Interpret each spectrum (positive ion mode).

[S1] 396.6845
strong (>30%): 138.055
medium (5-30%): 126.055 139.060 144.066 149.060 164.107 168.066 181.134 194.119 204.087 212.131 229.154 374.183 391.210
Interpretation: By mass alone: 144.066 C6H10NO3+. tR 12 s.

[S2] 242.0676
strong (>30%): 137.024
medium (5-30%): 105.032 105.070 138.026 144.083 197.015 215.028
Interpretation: Tentative composition C10H12NO6+. tR 48 s.
Peaks:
  137.024 C7H5O3+ loss of C3H7NO3
  105.070 C8H9+ loss of C2H3NO6

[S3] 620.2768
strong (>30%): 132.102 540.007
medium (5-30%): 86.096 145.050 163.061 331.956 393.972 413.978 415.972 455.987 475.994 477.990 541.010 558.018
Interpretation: Tentative composition C24H46NO17+. This ion alone may not settle the call. tR 24 s.
Peaks:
  163.061 C6H11O5+
  145.050 C6H9O4+
  132.102 C6H14NO2+
  86.096 C5H12N+

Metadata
Source: Homo sapiens
MS platform: maXis
Preparation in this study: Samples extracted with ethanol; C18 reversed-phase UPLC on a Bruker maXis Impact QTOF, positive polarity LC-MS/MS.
Clinical group: healthy late preterm infant
Method: C18 RP-UPLC maXis Impact positive mode
Material: feces
Keywords: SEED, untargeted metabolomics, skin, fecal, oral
